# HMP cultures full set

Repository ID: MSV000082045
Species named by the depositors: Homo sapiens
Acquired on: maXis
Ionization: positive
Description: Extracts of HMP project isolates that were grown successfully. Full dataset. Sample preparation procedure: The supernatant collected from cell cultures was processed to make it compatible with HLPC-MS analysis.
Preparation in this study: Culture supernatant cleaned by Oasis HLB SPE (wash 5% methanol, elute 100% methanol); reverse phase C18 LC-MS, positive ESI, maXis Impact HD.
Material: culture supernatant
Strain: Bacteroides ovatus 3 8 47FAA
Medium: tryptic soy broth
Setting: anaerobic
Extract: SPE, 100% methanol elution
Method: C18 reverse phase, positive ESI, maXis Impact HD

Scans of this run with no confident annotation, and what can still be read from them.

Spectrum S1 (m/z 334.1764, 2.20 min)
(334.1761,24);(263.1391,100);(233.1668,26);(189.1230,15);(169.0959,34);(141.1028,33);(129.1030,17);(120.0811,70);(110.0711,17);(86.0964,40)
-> [M+H]+ of C17H23N3O4; probably Ala-Pro-Phe, CC(N)C(=O)N1CCCC1C(=O)NC(Cc1ccccc1)C(=O)O or a near isomer.
Structure candidates for C17H23N3O4 [M+H]+, most likely first: Ala-Pro-Phe, CC(N)C(=O)N1CCCC1C(=O)NC(Cc1ccccc1)C(=O)O: 70%; none of these: 30%
Assigned peaks: 86.0964 = C5H12N+; 110.0711 = C5H8N3+; 120.0811 = C8H10N+; 129.1030 = C6H13N2O+; 141.1028 = C7H13N2O+ loss of C10H11NO3; 169.0959 = C8H13N2O2+ loss of C9H11NO2; 189.1230 = C8H17N2O3+ loss of C9H7NO; 263.1391 = C14H19N2O3+ loss of C3H5NO; 334.1761 = precursor

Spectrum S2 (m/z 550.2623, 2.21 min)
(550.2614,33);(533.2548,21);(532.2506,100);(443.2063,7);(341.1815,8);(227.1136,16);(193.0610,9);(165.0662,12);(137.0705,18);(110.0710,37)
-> Precursor loses H2O to 532.2506. Formula: undetermined. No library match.

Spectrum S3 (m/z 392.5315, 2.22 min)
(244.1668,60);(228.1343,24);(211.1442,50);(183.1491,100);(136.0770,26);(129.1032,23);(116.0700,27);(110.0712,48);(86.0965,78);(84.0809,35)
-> Low-mass fragments fit 116.0700 C5H10NO2+, 86.0965 C5H12N+, 84.0809 C5H10N+. Formula: undetermined. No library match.

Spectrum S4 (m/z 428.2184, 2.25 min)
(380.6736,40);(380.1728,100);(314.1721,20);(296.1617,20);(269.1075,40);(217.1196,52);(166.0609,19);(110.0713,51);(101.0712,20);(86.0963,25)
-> Low-mass fragments fit 101.0712 C4H9N2O+, 86.0963 C5H12N+. Formula: undetermined. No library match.

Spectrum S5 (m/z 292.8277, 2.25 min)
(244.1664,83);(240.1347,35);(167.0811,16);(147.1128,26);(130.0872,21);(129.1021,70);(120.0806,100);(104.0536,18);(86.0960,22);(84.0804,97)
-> Low-mass fragments fit 86.0960 C5H12N+, 84.0804 C5H10N+. Formula: undetermined. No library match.

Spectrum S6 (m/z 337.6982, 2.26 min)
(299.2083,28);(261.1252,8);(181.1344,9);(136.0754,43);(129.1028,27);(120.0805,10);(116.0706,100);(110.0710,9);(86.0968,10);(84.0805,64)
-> Low-mass fragments fit 129.1028 C6H13N2O+, 120.0805 C8H10N+, 116.0706 C5H10NO2+, 86.0968 C5H12N+, 84.0805 C5H10N+. Formula: undetermined. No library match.

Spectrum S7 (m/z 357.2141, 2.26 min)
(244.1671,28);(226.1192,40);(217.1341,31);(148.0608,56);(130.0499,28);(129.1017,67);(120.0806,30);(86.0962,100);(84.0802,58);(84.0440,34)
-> Best ion formula, uncertain: C16H29N4O5+.
Assigned peaks: 84.0440 = C4H6NO+; 84.0802 = C5H10N+; 86.0962 = C5H12N+; 120.0806 = C8H10N+; 129.1017 = C6H13N2O+; 130.0499 = C5H8NO3+; 148.0608 = C5H10NO4+; 217.1341 = C13H17N2O+ loss of C3H12N2O4

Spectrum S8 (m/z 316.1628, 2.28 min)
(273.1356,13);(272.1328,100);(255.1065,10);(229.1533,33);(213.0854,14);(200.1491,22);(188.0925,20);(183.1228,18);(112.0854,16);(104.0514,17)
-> Formula: undetermined. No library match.

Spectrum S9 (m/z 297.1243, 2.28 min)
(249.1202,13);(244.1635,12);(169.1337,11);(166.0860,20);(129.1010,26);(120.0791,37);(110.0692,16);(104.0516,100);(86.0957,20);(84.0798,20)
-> Tentatively H-Met-Phe-OH, CSCCC(N)C(=O)NC(Cc1ccccc1)C(=O)O or a related isomer (C14H20N2O3S, [M+H]+).
Structure candidates for C14H20N2O3S [M+H]+, most likely first: H-Met-Phe-OH, CSCCC(N)C(=O)NC(Cc1ccccc1)C(=O)O: 65%; none of these: 35%
Assigned peaks: 84.0798 = C5H10N+; 86.0957 = C5H12N+; 104.0516 = C4H10NS+ loss of C10H11NO3; 120.0791 = C8H10N+ loss of C6H11NO3S; 129.1010 = C6H13N2O+ loss of C8H8O2S; 166.0860 = C9H12NO2+ loss of C5H9NOS; 169.1337 = C9H17N2O+ loss of C5H4O2S

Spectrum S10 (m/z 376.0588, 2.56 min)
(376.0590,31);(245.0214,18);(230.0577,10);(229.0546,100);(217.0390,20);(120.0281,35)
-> Tentative formulas, best first: C16H14N3O6S+, score 0.64. If right, neutral C16H13N3O6S, [M+H]+. Assuming C16H14N3O6S+: fragment formulas: 245.0214 C8H9N2O5S+, 120.0281 C3H6NO4+. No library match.

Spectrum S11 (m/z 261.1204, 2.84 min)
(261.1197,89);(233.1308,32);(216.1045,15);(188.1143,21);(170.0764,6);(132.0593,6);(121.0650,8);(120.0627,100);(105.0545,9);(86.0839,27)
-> Low-mass fragments fit 105.0545 C4H9O3+. Formula: undetermined. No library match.

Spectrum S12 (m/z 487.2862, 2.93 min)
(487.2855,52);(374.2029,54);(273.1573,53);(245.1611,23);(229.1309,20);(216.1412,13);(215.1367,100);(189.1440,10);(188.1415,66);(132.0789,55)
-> Likely formula C26H38N4O5 ([M+H]+, ion C26H39N4O5+).
Assigned peaks: 188.1415 = C13H18N+; 215.1367 = C10H19N2O3+; 229.1309 = C14H17N2O+; 273.1573 = C16H21N2O2+; 487.2855 = precursor

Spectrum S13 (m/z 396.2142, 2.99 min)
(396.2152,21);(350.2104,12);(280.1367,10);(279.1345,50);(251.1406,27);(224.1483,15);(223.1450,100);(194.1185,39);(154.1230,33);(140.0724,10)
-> Likely formula C19H29N3O6 ([M+H]+, ion C19H30N3O6+).
Assigned peaks: 154.1230 = C9H16NO+; 223.1450 = C12H19N2O2+ loss of C7H11NO4; 279.1345 = C14H19N2O4+ loss of C5H11NO2; 396.2152 = precursor

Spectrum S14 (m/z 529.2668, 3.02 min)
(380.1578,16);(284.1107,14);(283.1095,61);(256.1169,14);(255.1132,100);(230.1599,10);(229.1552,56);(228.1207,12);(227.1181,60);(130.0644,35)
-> Best ion formula, uncertain: C27H37N4O7+. This ion alone may not settle the call.
Assigned peaks: 130.0644 = C9H8N+; 227.1181 = C14H15N2O+; 229.1552 = C11H21N2O3+; 255.1132 = C15H15N2O2+; 283.1095 = C21H15O+; 380.1578 = C21H22N3O4+ loss of C6H15NO3

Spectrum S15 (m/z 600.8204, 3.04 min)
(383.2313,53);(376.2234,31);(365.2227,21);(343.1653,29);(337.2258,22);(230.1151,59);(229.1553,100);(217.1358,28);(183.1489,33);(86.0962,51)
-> Low-mass fragments fit 86.0962 C5H12N+. Formula: undetermined. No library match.

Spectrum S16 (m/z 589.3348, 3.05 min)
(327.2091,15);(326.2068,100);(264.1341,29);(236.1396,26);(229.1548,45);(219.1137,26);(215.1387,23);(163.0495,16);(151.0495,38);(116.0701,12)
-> Likely formula C29H44N6O7 ([M+H]+, ion C29H45N6O7+).
Assigned peaks: 116.0701 = C5H10NO2+; 151.0495 = C7H7N2O2+; 163.0495 = C8H7N2O2+; 215.1387 = C10H19N2O3+; 219.1137 = C12H15N2O2+; 229.1548 = C11H21N2O3+; 264.1341 = C13H18N3O3+; 326.2068 = C16H28N3O4+

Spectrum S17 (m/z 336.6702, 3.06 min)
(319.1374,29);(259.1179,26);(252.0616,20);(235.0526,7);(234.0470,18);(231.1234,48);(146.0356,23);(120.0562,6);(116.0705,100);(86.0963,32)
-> Low-mass fragments fit 116.0705 C5H10NO2+, 86.0963 C5H12N+. Formula: undetermined. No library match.

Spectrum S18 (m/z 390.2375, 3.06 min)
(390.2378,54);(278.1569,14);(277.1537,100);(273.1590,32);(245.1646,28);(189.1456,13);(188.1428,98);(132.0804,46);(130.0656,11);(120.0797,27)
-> Best ion formula, uncertain: C21H32N3O4+.
Assigned peaks: 120.0797 = C8H10N+; 130.0656 = C9H8N+; 132.0804 = C9H10N+; 188.1428 = C13H18N+; 245.1646 = C15H21N2O+ loss of C6H11NO3; 273.1590 = C16H21N2O2+ loss of C5H11NO2; 277.1537 = C15H21N2O3+ loss of C6H11NO; 390.2378 = precursor

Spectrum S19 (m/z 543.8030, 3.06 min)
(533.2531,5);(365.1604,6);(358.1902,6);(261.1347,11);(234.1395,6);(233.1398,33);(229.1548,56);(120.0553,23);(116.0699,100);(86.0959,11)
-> Low-mass fragments fit 116.0699 C5H10NO2+, 86.0959 C5H12N+. Formula: undetermined. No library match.

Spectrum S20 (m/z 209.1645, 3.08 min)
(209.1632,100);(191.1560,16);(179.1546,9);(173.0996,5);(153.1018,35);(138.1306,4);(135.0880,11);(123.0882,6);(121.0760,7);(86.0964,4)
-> Likely formula C12H20N2O ([M+H]+, ion C12H21N2O+). A better scan would help confirm this.
Assigned peaks: 86.0964 = C5H12N+ loss of C7H9NO; 121.0760 = C7H9N2+ loss of C5H12O; 153.1018 = C8H13N2O+ loss of C4H8; 179.1546 = C11H19N2+ loss of CH2O; 209.1632 = precursor

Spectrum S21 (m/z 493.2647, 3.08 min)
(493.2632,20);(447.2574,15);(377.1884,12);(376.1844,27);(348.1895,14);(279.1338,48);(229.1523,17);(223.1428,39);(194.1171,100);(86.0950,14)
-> Likely formula C24H36N4O7 ([M+H]+, ion C24H37N4O7+).
Assigned peaks: 86.0950 = C5H12N+; 194.1171 = C11H16NO2+; 223.1428 = C12H19N2O2+; 229.1523 = C11H21N2O3+; 279.1338 = C14H19N2O4+; 348.1895 = C18H26N3O4+ loss of C6H11NO3; 376.1844 = C19H26N3O5+ loss of C5H11NO2; 447.2574 = C23H35N4O5+ loss of CH2O2; 493.2632 = precursor

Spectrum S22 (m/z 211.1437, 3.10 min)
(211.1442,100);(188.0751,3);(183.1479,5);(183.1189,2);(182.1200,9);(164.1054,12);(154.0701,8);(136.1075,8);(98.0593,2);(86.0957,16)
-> Likely formula C11H18N2O2 ([M+H]+, ion C11H19N2O2+).

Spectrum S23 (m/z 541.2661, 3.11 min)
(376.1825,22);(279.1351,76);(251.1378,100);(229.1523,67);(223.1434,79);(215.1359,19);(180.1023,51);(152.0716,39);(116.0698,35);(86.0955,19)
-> Low-mass fragments fit 116.0698 C5H10NO2+, 86.0955 C5H12N+. Formula: undetermined. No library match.

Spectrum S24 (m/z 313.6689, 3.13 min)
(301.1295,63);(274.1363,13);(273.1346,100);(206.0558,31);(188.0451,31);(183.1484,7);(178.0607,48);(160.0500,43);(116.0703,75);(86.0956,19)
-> Low-mass fragments fit 86.0956 C5H12N+. Formula: undetermined. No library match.

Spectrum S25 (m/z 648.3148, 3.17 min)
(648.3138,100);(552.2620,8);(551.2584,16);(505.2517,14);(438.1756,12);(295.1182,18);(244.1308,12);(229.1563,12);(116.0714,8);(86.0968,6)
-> Best ion formula, uncertain: C31H43N7NaO7+. A better scan would help confirm this.
Assigned peaks: 86.0968 = C5H12N+; 116.0714 = C5H10NO2+; 552.2620 = C28H39N3NaO7+ loss of C3H4N4; 648.3138 = precursor

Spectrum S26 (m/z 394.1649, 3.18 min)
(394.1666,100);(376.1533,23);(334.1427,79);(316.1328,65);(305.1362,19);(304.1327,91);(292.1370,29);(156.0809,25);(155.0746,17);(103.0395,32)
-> Best ion formula, uncertain: C23H24NO5+.
Assigned peaks: 103.0395 = C4H7O3+; 156.0809 = C11H10N+; 304.1327 = C20H18NO2+ loss of C3H6O3; 316.1328 = C21H18NO2+ loss of C2H6O3; 334.1427 = C21H20NO3+ loss of C2H4O2; 376.1533 = C23H22NO4+ loss of H2O; 394.1666 = precursor

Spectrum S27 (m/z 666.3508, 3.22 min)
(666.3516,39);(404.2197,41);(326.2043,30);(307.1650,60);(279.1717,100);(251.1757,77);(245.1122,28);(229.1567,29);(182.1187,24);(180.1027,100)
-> Best ion formula, uncertain: C35H48N5O8+.
Assigned peaks: 245.1122 = C10H17N2O5+; 251.1757 = C14H23N2O2+; 307.1650 = C16H23N2O4+; 404.2197 = C26H30NO3+; 666.3516 = precursor

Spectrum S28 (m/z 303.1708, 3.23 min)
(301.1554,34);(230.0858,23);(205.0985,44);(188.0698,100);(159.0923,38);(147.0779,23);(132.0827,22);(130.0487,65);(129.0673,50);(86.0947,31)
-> Likely formula C17H22N2O3 ([M+H]+, ion C17H23N2O3+).

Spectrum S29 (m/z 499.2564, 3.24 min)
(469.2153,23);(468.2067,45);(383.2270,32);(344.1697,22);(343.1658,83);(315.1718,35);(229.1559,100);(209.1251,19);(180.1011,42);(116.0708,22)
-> Low-mass fragments fit 116.0708 C5H10NO2+. Formula: undetermined. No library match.

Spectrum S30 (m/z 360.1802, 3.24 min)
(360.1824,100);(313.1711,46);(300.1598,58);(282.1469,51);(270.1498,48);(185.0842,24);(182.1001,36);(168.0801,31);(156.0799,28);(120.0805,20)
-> Best ion formula, uncertain: C20H26NO5+.
Assigned peaks: 120.0805 = C8H10N+; 156.0799 = C11H10N+; 168.0801 = C12H10N+ loss of C8H16O5; 185.0842 = C12H11NO+•; 270.1498 = C17H20NO2+ loss of C3H6O3; 282.1469 = C18H20NO2+ loss of C2H6O3; 300.1598 = C18H22NO3+ loss of C2H4O2; 360.1824 = precursor
